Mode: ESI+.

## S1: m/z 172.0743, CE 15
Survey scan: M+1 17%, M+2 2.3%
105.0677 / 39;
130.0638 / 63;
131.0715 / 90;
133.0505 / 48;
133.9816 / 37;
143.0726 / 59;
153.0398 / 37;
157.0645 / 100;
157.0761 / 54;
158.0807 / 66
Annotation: Best ion formula, uncertain: C11H10NO+. This scan alone may not settle the call. Retention time: 225 s.

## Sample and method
Instrument: Waters SYNAPT G2-S
